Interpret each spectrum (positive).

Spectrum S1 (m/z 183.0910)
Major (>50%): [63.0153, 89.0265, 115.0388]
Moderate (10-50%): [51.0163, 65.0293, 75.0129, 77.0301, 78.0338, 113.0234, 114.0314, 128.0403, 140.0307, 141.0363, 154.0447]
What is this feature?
Best ion formula, uncertain: C12H11N2+. A better scan would help confirm this. Some main peaks are unassigned, so the spectrum may be mixed. RT = 67 s

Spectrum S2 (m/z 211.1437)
Major (>50%): [70.0652 [C4H8N+]]
Moderate (10-50%): [51.0217 [C4H3+], 77.0377 [C6H5+]]
Minor (<10%): [52.0264, 65.0386, 68.0483, 69.0475, 71.0680, 78.0387, 80.0491, 92.0483, 98.0576, 109.0806]
What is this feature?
Tentatively Cyclo(proline-leucine), CC(C)CC1NC(=O)C2CCCN2C1=O or a related isomer (C11H18N2O2, [M+H]+). Likely class: Carboxylic acids and derivatives. RT = 69 s.
Ranked candidates for C11H18N2O2 [M+H]+: Cyclo(proline-leucine), CC(C)CC1NC(=O)C2CCCN2C1=O (51%) | something else (49%)

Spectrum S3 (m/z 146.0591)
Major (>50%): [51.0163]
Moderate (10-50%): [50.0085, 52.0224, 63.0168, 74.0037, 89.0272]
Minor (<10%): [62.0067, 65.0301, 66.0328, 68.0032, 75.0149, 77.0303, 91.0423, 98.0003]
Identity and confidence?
Ion formula C9H8NO+; adduct and structure open. Some main peaks are unassigned, so the spectrum may be mixed. RT = 63 s

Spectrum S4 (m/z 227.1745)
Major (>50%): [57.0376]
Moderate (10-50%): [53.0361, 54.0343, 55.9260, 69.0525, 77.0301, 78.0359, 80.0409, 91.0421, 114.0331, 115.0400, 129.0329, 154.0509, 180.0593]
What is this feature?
Best ion formula, uncertain: C12H23N2O2+. A better scan would help confirm this. Some main peaks are unassigned, so the spectrum may be mixed. RT = 87 s

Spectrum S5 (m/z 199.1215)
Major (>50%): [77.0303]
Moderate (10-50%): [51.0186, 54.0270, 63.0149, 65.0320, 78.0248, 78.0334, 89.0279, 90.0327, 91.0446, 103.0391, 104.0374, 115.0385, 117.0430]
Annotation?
Ion formula C13H15N2+; adduct and structure open. A better scan would help confirm this. Some main peaks are unassigned, so the spectrum may be mixed. RT = 71 s

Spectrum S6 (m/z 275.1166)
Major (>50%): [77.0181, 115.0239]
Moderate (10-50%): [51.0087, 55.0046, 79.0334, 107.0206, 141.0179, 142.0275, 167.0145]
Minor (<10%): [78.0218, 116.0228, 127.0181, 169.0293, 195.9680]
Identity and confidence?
Formula candidates: C10H19N4O3S+, score 0.10. RT = 80 s

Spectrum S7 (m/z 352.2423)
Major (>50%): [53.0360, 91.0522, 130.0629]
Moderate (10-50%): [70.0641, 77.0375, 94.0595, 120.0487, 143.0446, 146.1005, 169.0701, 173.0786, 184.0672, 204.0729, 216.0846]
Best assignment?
Low-mass fragments fit 70.0641 C4H8N+. Commonly read as 70.0641 (proline immonium), though other structures fit. RT = 93 s

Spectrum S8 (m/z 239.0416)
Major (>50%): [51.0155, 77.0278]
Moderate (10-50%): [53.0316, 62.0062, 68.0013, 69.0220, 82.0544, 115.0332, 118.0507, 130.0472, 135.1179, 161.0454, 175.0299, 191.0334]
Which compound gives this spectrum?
No annotation. RT = 83 s

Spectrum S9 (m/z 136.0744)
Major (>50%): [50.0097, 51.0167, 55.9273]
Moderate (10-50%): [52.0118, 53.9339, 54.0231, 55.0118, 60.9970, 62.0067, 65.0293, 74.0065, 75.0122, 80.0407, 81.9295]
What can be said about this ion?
Best ion formula, uncertain: C8H10NO+. A better scan would help confirm this. Some main peaks are unassigned, so the spectrum may be mixed. RT = 57 s

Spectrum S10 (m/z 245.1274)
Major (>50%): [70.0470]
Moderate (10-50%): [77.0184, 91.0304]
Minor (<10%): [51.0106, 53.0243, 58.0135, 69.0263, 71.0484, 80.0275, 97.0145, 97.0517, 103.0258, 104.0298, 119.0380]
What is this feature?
Best ion formula, uncertain: C14H17N2O2+. A better scan would help confirm this. Some main peaks are unassigned, so the spectrum may be mixed. RT = 76 s

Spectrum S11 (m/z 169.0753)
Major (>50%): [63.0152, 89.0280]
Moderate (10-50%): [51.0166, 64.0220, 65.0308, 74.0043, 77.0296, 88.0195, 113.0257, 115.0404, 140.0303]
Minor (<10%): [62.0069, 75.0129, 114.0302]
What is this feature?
Ion formula C11H9N2+; adduct and structure open. A better scan would help confirm this. Some main peaks are unassigned, so the spectrum may be mixed. RT = 63 s

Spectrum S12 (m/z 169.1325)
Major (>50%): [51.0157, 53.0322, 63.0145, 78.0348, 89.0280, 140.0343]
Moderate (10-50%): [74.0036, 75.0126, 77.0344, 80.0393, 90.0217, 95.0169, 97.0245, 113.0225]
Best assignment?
Best ion formula, uncertain: C9H17N2O+. Another ion of the same compound would help confirm this. Some main peaks are unassigned, so the spectrum may be mixed. RT = 59 s

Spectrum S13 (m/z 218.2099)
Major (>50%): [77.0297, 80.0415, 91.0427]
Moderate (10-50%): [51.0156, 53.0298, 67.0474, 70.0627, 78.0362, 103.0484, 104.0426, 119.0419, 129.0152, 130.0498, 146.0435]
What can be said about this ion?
Best ion formula, uncertain: C12H28NO2+. A better scan would help confirm this. Some main peaks are unassigned, so the spectrum may be mixed. RT = 82 s

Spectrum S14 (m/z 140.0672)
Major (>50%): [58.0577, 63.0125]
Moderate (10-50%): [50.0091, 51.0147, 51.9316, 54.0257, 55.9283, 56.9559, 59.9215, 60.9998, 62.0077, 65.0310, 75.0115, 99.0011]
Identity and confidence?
Ion formula C5H11NNaO2+; adduct and structure open. Another ion of the same compound would help confirm this. Some main peaks are unassigned, so the spectrum may be mixed. RT = 83 s

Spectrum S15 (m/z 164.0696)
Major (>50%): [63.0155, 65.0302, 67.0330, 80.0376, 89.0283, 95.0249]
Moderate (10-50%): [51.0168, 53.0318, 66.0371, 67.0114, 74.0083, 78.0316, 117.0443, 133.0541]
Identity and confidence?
Best ion formula, uncertain: C9H10NO2+. A better scan would help confirm this. Some main peaks are unassigned, so the spectrum may be mixed. RT = 65 s

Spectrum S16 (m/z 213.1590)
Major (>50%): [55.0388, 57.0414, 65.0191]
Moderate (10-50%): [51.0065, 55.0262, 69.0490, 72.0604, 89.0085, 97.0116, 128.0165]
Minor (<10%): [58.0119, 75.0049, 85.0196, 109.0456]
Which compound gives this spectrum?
Best ion formula, uncertain: C11H21N2O2+. A better scan would help confirm this. Some main peaks are unassigned, so the spectrum may be mixed. RT = 76 s

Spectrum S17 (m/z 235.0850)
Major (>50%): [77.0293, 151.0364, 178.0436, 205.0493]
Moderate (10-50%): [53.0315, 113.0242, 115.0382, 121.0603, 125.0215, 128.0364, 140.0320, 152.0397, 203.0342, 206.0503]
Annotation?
Ion formula C15H11N2O+; adduct and structure open. A better scan would help confirm this. Some main peaks are unassigned, so the spectrum may be mixed. RT = 82 s

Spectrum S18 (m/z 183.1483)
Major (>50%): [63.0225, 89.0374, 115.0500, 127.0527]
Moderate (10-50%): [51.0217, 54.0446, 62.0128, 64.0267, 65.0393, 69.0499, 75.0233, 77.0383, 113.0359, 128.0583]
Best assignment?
Best ion formula, uncertain: C10H19N2O+. A better scan would help confirm this. Some main peaks are unassigned, so the spectrum may be mixed. RT = 70 s

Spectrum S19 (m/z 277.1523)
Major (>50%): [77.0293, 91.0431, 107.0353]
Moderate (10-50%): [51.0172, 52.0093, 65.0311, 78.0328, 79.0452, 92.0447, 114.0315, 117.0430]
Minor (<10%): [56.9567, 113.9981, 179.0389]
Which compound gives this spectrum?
Ion formula C15H21N2O3+; adduct and structure open. A better scan would help confirm this. Some main peaks are unassigned, so the spectrum may be mixed. RT = 64 s

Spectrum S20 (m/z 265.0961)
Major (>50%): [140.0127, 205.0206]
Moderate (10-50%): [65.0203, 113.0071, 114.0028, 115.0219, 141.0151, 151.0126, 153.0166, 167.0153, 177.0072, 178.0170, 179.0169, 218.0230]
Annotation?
Best ion formula, uncertain: C16H13N2O2+. A better scan would help confirm this. Some main peaks are unassigned, so the spectrum may be mixed. RT = 75 s

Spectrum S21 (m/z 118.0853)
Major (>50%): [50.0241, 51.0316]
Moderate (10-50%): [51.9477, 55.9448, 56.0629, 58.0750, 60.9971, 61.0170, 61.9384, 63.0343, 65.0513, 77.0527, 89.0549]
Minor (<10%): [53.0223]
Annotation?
Ion formula C5H12NO2+; adduct and structure open. RT = 95 s

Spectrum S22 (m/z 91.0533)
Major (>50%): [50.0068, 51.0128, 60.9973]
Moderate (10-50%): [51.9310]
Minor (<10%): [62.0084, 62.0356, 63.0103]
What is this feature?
Best ion formula, uncertain: C7H7+. A better scan would help confirm this. Some main peaks are unassigned, so the spectrum may be mixed. RT = 56 s

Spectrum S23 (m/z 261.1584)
Major (>50%): [58.0258, 77.0365, 89.0352 [C2H5N2O2+], 91.0529 [C7H7+]]
Moderate (10-50%): [51.0214 [C4H3+], 53.0379 [C4H5+], 54.0322 [C3H4N+], 65.0384 [C5H5+], 90.0453, 103.0537 [C8H7+], 115.0519, 120.0787, 140.0497 [C10H6N+], 177.0637 [C9H9N2O2+ (loss of C6H12)]]
Annotation?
C15H21N2O2+; most likely C15H20N2O2 as [M+H]+. No structure assigned. A better scan would help confirm this. RT = 90 s

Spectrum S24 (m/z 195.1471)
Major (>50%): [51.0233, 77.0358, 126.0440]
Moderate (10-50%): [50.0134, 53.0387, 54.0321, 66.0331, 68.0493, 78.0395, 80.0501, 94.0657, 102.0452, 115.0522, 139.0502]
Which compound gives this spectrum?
Best ion formula, uncertain: C11H19N2O+. A better scan would help confirm this. Some main peaks are unassigned, so the spectrum may be mixed. RT = 93 s

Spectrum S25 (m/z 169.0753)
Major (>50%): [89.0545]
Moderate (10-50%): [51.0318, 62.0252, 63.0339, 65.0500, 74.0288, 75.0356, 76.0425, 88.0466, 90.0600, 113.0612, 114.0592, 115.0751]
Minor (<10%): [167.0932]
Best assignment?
Ion formula C11H9N2+; adduct and structure open. A better scan would help confirm this. Some main peaks are unassigned, so the spectrum may be mixed. RT = 94 s

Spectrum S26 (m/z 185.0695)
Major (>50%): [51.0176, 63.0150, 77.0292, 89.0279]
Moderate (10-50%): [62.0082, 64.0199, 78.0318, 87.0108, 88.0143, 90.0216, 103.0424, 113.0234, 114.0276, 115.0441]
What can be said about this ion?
Best ion formula, uncertain: C11H9N2O+. A better scan would help confirm this. Some main peaks are unassigned, so the spectrum may be mixed. RT = 91 s

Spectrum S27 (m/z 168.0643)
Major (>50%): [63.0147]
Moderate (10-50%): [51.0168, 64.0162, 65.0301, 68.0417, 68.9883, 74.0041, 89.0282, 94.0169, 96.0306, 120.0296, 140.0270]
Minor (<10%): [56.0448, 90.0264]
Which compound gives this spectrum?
Best ion formula, uncertain: C8H10NO3+. A better scan would help confirm this. Some main peaks are unassigned, so the spectrum may be mixed. RT = 92 s

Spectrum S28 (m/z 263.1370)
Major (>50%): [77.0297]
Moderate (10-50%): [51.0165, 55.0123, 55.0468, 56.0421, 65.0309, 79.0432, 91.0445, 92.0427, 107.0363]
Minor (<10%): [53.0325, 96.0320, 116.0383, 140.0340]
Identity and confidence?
Ion formula C14H19N2O3+; adduct and structure open. A better scan would help confirm this. Some main peaks are unassigned, so the spectrum may be mixed. RT = 61 s

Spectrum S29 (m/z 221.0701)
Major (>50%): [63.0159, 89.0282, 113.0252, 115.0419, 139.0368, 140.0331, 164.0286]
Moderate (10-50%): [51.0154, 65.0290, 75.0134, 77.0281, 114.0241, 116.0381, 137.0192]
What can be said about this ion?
Ion formula C14H9N2O+; adduct and structure open. A better scan would help confirm this. Some main peaks are unassigned, so the spectrum may be mixed. RT = 91 s

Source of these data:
Sample origin: Antarctic bacteria
Mass spectrometer: Agilent QTOF
Run details: medium: M2
Data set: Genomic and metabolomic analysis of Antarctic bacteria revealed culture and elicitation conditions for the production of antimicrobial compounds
Keywords: Metabolome, Antarctic, Bacteria
Repository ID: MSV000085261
